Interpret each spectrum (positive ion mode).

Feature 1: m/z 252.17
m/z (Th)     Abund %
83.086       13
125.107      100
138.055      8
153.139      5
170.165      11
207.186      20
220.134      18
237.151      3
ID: Low-mass fragments fit 170.165 C9H20N3+, 138.055 C7H8NO2+, 125.107 C7H13N2+, 83.086 C6H11+. tR 446 s.

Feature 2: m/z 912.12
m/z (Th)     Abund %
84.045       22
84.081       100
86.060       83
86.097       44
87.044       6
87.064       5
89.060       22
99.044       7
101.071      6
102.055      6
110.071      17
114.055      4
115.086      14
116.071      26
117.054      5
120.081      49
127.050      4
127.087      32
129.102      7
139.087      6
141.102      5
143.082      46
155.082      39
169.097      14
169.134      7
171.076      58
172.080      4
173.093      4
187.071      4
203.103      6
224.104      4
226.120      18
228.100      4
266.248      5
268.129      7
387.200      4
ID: Low-mass fragments fit 171.076 C7H11N2O3+, 169.134 C9H17N2O+, 169.097 C8H13N2O2+, 155.082 C7H11N2O2+, 143.082 C6H11N2O2+, 141.102 C7H13N2O+, 139.087 C7H11N2O+, 129.102 C6H13N2O+, 127.087 C6H11N2O+, 120.081 C8H10N+, 116.071 C5H10NO2+, 115.086 C5H11N2O+, 110.071 C5H8N3+, 102.055 C4H8NO2+, 101.071 C4H9N2O+, 99.044 C5H7O2+, 89.060 C4H9O2+, 87.044 C4H7O2+, 86.097 C5H12N+, 86.060 C4H8NO+, 84.081 C5H10N+, 84.045 C4H6NO+. tR 431 s.

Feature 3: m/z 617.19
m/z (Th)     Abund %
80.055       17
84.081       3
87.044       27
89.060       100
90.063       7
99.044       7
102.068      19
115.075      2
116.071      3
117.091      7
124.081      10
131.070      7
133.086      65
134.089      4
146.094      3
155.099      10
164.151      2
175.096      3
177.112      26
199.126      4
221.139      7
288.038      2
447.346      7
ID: Low-mass fragments fit 133.086 C6H13O3+, 131.070 C6H11O3+, 117.091 C6H13O2+, 99.044 C5H7O2+, 89.060 C4H9O2+, 87.044 C4H7O2+. tR 435 s.

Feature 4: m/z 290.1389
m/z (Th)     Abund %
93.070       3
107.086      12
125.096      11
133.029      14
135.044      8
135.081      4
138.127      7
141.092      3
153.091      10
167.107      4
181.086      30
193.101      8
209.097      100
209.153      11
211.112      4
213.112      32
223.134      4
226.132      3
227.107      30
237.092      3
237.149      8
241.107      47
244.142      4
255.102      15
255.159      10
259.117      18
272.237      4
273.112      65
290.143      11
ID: Probably not a sample metabolite as such: calcium adduct ion, CaC12H26O5+. Confidence 0.53. tR 433 s.

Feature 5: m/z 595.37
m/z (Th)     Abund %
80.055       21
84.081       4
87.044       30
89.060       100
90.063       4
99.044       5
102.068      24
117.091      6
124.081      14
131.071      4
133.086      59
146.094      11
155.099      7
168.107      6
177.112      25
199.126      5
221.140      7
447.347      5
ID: Low-mass fragments fit 133.086 C6H13O3+, 117.091 C6H13O2+, 89.060 C4H9O2+, 87.044 C4H7O2+. tR 444 s.

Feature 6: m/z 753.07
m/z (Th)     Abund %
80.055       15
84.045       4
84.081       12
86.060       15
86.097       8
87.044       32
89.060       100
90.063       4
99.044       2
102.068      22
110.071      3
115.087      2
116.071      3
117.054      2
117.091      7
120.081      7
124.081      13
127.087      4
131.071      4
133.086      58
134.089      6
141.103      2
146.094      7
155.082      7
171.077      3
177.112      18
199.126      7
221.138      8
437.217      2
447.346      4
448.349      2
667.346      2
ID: Low-mass fragments fit 155.082 C7H11N2O2+, 133.086 C6H13O3+, 120.081 C8H10N+, 117.091 C6H13O2+, 89.060 C4H9O2+, 87.044 C4H7O2+, 86.097 C5H12N+, 86.060 C4H8NO+, 84.081 C5H10N+. tR 449 s.

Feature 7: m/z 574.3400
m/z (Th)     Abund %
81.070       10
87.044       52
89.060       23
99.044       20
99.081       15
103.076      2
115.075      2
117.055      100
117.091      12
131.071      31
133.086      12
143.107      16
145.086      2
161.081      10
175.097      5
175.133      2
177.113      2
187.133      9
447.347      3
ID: Low-mass fragments fit 143.107 C8H15O2+, 133.086 C6H13O3+, 131.071 C6H11O3+, 117.091 C6H13O2+, 117.055 C5H9O3+, 99.081 C6H11O+, 99.044 C5H7O2+, 89.060 C4H9O2+, 87.044 C4H7O2+, 81.070 C6H9+. tR 437 s.

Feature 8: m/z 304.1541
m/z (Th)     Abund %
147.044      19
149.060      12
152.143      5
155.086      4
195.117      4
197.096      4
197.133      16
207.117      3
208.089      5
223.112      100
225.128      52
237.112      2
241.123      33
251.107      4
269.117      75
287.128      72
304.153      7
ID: Not annotated. tR 442 s.

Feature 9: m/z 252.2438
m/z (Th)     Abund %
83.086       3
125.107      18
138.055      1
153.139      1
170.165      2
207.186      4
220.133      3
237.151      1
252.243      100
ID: Low-mass fragments fit 170.165 C9H20N3+, 153.139 C9H17N2+, 125.107 C7H13N2+, 83.086 C6H11+. tR 447 s.

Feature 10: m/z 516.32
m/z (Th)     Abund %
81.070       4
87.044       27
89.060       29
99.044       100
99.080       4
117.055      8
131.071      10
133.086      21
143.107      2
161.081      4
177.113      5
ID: Low-mass fragments fit 133.086 C6H13O3+, 131.071 C6H11O3+, 117.055 C5H9O3+, 99.044 C5H7O2+, 89.060 C4H9O2+, 87.044 C4H7O2+. tR 436 s.

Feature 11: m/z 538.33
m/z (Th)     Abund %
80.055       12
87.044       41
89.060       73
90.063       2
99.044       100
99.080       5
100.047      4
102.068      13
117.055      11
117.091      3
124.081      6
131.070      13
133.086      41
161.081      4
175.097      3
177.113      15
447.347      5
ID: Low-mass fragments fit 133.086 C6H13O3+, 131.070 C6H11O3+, 117.055 C5H9O3+, 99.044 C5H7O2+, 89.060 C4H9O2+, 87.044 C4H7O2+. tR 437 s.

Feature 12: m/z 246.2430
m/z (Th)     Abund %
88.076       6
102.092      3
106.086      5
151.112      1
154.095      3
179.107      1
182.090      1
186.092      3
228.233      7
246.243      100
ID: Low-mass fragments fit 106.086 C4H12NO2+, 102.092 C5H12NO+, 88.076 C4H10NO+. tR 432 s.

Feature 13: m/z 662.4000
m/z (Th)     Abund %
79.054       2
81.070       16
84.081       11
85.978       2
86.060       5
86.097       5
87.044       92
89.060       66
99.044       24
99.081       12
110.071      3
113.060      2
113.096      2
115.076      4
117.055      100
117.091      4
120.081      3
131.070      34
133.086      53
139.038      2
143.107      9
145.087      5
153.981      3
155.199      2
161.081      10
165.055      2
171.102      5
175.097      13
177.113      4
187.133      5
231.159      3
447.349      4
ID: Low-mass fragments fit 161.081 C7H13O4+, 143.107 C8H15O2+, 133.086 C6H13O3+, 131.070 C6H11O3+, 117.055 C5H9O3+, 99.081 C6H11O+, 99.044 C5H7O2+, 89.060 C4H9O2+, 87.044 C4H7O2+, 86.060 C4H8NO+, 84.081 C5H10N+, 81.070 C6H9+. tR 445 s.

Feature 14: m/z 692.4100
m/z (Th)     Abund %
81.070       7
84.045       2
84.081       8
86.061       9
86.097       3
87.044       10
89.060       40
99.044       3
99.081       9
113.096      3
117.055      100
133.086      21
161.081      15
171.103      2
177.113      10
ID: Low-mass fragments fit 133.086 C6H13O3+, 117.055 C5H9O3+, 99.081 C6H11O+, 89.060 C4H9O2+, 87.044 C4H7O2+, 86.061 C4H8NO+, 84.081 C5H10N+, 81.070 C6H9+. tR 435 s.

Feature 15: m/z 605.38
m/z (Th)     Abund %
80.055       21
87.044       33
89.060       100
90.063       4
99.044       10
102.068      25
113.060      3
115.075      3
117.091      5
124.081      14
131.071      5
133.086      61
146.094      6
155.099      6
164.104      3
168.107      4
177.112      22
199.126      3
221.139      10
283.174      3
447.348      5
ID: Low-mass fragments fit 133.086 C6H13O3+, 131.071 C6H11O3+, 117.091 C6H13O2+, 99.044 C5H7O2+, 89.060 C4H9O2+, 87.044 C4H7O2+. tR 446 s.

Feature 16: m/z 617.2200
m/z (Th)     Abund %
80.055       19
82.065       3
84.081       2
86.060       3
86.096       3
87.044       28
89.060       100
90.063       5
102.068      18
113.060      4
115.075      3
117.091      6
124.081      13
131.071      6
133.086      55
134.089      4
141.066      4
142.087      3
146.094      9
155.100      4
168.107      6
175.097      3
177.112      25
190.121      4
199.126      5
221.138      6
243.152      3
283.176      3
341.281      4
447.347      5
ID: Low-mass fragments fit 133.086 C6H13O3+, 131.071 C6H11O3+, 117.091 C6H13O2+, 89.060 C4H9O2+, 87.044 C4H7O2+. tR 447 s.

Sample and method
Source given for the study: environmental samples
Acquired on: Q Exactive
Run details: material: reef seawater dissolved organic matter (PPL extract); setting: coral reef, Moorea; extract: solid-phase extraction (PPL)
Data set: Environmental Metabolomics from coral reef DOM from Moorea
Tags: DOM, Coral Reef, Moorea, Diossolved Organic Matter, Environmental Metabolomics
